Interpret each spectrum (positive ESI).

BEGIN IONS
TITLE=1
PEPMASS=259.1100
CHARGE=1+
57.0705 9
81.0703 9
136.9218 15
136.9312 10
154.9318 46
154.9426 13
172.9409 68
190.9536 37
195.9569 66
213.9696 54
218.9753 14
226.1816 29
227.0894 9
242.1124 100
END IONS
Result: By mass alone: 81.0703 C6H9+, 57.0705 C4H9+. Observed at 309 s.

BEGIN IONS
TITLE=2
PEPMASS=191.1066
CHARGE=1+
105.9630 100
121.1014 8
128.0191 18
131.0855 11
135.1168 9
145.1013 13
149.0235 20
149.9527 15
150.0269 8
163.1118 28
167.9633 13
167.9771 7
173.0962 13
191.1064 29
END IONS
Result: Precursor loses H2O to 173.0962, CO to 163.1118, CH2O2 to 145.1013, C2H4O2 to 131.0855. Ion formula C12H15O2+; adduct and structure open. This scan alone may not settle the call. Much of the strong signal is not assigned to this ion. Observed at 309 s.

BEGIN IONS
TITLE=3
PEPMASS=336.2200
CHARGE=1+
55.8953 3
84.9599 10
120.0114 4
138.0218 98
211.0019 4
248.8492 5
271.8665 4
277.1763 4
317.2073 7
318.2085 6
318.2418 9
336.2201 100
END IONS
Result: Tentative formulas, best first: C16H34NO4S+ (score 0.48, explains 36%). Observed at 316 s.

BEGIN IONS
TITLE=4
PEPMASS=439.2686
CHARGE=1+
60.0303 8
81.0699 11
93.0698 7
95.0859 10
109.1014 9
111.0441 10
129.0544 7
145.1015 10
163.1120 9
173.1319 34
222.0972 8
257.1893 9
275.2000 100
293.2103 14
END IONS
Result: Precursor loses C6H10O4 to 293.2103. Ion formula probably C24H39O7+. Observed at 317 s.

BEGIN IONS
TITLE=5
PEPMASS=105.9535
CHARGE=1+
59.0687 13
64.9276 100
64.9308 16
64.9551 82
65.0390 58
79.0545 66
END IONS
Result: Unassigned. Observed at 318 s.

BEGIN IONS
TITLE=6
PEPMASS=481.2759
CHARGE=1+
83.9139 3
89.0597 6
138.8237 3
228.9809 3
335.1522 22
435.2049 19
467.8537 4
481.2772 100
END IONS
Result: Ion formula probably C24H42NaO8+. This ion alone may not settle the call. Observed at 318 s.

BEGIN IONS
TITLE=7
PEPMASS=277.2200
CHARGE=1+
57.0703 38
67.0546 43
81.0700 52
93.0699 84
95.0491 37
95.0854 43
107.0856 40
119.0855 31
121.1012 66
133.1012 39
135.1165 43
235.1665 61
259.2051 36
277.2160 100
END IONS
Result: By mass alone: 67.0546 C5H7+, 57.0703 C4H9+. Observed at 324 s.

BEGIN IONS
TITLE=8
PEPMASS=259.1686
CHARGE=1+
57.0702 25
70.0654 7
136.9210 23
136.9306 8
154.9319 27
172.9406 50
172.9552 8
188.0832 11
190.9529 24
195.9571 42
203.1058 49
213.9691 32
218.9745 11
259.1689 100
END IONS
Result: Precursor loses C4H8 to 203.1058. By mass alone: 70.0654 C4H8N+, 57.0702 C4H9+. Observed at 325 s.

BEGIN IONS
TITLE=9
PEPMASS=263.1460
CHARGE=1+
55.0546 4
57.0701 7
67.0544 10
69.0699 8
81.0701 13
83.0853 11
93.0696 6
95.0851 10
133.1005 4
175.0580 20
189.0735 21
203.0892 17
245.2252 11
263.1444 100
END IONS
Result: Tentative formulas, best first: C16H23OS+ (score 0.79, explains 77%). If C16H23OS+: fragments: 203.0892 C13H15S+, 189.0735 C12H13S+, 175.0580 C11H11S+, 83.0853 C6H11+, 81.0701 C6H9+, 67.0544 C5H7+. Observed at 326 s.

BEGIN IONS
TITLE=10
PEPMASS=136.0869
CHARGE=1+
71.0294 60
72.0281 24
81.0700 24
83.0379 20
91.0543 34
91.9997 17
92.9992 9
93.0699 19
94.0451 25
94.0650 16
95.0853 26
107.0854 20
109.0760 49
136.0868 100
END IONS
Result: Precursor loses HCN to 109.0760. Ion formula C7H10N3+; adduct and structure open. Observed at 329 s.

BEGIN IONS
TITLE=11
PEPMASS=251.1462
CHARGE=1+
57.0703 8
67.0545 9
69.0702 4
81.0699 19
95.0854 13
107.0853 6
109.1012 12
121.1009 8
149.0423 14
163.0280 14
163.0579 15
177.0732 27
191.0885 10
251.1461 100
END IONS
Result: Ion formula probably C15H23OS+. Observed at 330 s.

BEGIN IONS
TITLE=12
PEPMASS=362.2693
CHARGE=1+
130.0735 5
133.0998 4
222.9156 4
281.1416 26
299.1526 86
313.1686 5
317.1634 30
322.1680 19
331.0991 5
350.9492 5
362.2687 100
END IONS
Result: Ion formula probably C22H36NO3+. This scan alone may not settle the call. Much of the strong signal is not assigned to this ion. Observed at 332 s.

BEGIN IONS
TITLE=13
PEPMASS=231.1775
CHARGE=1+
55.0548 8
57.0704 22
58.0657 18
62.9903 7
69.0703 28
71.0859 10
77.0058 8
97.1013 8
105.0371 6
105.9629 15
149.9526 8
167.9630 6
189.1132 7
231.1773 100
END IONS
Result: C13H27OS+; most likely C13H26OS as [M+H]+. No structure assigned. This scan alone may not settle the call. Observed at 333 s.

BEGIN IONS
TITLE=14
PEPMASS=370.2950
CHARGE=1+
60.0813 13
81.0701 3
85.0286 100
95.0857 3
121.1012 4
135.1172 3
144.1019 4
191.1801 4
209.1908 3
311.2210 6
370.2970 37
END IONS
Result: Fragment formulas: 311.2210 C18H31O4+, 85.0286 C4H5O2+, 60.0813 C3H10N+. C21H40NO4+; most likely C21H40NO4 as [M]+. No structure assigned. Class: Fatty Acyls. Observed at 343 s.

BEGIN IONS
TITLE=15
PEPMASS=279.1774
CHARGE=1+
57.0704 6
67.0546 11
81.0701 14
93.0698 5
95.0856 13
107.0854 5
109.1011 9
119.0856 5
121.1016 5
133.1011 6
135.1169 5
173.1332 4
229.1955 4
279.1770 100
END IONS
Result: By mass alone: 133.1011 C10H13+, 109.1011 C8H13+, 107.0854 C8H11+, 95.0856 C7H11+, 93.0698 C7H9+, 81.0701 C6H9+, 67.0546 C5H7+, 57.0704 C4H9+. Observed at 343 s.

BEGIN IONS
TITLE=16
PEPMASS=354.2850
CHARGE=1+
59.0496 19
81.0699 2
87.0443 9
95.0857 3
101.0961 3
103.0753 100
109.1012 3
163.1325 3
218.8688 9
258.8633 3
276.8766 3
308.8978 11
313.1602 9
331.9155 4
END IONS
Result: C17H40NO6+; most likely C17H36O6 as [M+NH4]+. No structure assigned. Class: Organooxygen compounds. This scan alone may not settle the call. Observed at 347 s.
Ranked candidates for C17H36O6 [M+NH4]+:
CCCCOCCOCCOCOCCOCCOCCCC: 38%
not listed: 62%

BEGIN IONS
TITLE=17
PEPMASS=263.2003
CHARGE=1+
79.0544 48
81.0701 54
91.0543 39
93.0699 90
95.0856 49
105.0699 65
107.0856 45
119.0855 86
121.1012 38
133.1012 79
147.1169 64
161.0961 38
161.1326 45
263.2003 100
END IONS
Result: A weak lead: FA 17:3;O, C17H28O3, [M+H-H2O]+. Observed at 348 s.

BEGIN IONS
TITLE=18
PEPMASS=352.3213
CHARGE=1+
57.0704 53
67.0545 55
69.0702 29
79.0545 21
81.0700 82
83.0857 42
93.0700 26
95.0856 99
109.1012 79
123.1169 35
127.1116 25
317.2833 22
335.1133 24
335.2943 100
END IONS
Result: Precursor loses NH3 to 335.2943. C22H42NO2+; most likely C22H38O2 as [M+NH4]+. No structure assigned. Class: Fatty Acyls. Observed at 348 s.

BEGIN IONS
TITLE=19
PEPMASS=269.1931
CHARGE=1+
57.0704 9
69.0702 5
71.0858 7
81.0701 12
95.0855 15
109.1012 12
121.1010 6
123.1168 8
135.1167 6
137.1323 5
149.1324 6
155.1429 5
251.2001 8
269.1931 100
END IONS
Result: By mass alone: 149.1324 C11H17+, 123.1168 C9H15+, 121.1010 C9H13+, 109.1012 C8H13+, 95.0855 C7H11+, 81.0701 C6H9+, 71.0858 C5H11+, 57.0704 C4H9+. Tentative formulas, best first: C16H29OS+ (score 0.46, explains 94%). Observed at 351 s.

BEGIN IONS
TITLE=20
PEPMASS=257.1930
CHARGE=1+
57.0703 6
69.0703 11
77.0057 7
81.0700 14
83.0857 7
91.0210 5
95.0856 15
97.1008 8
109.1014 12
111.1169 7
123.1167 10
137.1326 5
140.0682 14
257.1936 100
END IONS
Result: By mass alone: 123.1167 C9H15+, 111.1169 C8H15+, 109.1014 C8H13+, 97.1008 C7H13+, 95.0856 C7H11+, 83.0857 C6H11+, 81.0700 C6H9+, 69.0703 C5H9+. Observed at 351 s.

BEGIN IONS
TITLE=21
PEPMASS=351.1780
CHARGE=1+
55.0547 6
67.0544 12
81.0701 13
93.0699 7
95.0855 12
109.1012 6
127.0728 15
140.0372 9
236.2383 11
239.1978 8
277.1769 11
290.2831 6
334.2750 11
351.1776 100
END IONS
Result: Precursor loses C2H2O3 to 277.1769. By mass alone: 109.1012 C8H13+, 95.0855 C7H11+, 93.0699 C7H9+, 81.0701 C6H9+, 67.0544 C5H7+, 55.0547 C4H7+. Observed at 356 s.

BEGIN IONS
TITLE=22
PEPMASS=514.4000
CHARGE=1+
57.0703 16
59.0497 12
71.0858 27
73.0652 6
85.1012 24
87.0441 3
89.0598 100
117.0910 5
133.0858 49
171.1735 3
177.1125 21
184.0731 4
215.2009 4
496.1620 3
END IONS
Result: By mass alone: 133.0858 C6H13O3+, 89.0598 C4H9O2+, 85.1012 C6H13+, 73.0652 C4H9O+, 71.0858 C5H11+, 59.0497 C3H7O+, 57.0703 C4H9+. Commonly read as 133.0858 (polyethylene glycol unit), 89.0598 (polyethylene glycol unit), though other structures fit. Observed at 357 s.

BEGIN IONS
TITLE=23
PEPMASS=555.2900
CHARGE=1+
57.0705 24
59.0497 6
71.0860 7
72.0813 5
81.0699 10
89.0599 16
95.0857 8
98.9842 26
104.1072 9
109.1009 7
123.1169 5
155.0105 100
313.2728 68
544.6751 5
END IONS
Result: A weak lead: LPI 16:0, C25H49O12P, [M+H-H2O]+. Observed at 366 s.

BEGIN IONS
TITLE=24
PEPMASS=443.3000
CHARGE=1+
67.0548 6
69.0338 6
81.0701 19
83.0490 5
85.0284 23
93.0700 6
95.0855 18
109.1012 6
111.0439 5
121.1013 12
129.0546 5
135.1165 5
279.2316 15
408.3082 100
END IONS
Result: Fragment formulas: 85.0284 C4H5O2+, 81.0701 C6H9+. Ion formula probably C24H43O7+. Observed at 372 s.

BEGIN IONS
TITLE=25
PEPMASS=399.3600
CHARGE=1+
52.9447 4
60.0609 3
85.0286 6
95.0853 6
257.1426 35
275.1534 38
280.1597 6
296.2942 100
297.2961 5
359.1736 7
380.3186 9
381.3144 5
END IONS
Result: [M+H]+ of C23H46N2O3; probably pendecamaine, CCCCCCCCCCCCCCCC(=O)NCCC[N+](C)(C)CC(=O)[O-] or a near isomer. Class: Carboxylic acids and derivatives. Observed at 373 s.
Ranked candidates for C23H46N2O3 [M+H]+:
pendecamaine, CCCCCCCCCCCCCCCC(=O)NCCC[N+](C)(C)CC(=O)[O-]: 74%
not listed: 26%

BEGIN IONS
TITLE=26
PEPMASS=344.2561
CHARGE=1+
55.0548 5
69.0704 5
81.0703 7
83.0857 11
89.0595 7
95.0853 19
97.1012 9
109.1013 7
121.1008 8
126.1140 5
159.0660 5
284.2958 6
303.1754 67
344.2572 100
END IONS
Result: By mass alone: 121.1008 C9H13+, 109.1013 C8H13+, 97.1012 C7H13+, 95.0853 C7H11+, 89.0595 C4H9O2+, 83.0857 C6H11+, 81.0703 C6H9+, 69.0704 C5H9+. Observed at 373 s.

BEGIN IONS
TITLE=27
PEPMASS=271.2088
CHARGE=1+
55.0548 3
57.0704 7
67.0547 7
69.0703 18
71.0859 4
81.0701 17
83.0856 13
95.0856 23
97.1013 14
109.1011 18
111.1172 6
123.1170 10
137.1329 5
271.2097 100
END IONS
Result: By mass alone: 123.1170 C9H15+, 109.1011 C8H13+, 97.1013 C7H13+, 95.0856 C7H11+, 83.0856 C6H11+, 81.0701 C6H9+, 69.0703 C5H9+, 57.0704 C4H9+. Tentative formulas, best first: C16H31OS+ (score 0.59, explains 100%). Observed at 374 s.

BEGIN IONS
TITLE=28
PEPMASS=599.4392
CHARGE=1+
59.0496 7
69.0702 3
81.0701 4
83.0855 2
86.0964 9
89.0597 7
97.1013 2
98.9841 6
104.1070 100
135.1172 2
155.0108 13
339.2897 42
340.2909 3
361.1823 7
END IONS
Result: A weak lead: LPC 21:0;O, C29H60NO8P, [M+NH4]+. Observed at 376 s.

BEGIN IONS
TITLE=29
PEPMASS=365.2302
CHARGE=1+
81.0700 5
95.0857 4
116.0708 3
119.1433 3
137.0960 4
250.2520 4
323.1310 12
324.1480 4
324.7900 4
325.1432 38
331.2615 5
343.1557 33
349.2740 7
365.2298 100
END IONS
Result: By mass alone: 137.0960 C9H13O+, 116.0708 C5H10NO2+, 95.0857 C7H11+, 81.0700 C6H9+. Observed at 381 s.

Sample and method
Source: Mus musculus
MS platform: Q Exactive
Extract: methanol-water (4:1)
Health: healthy
Method: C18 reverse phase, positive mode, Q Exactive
Material: serum
Treatment: control (no sleep deprivation)
Strain: C57BL/6N
Project: ONR Primary - plasma
Repository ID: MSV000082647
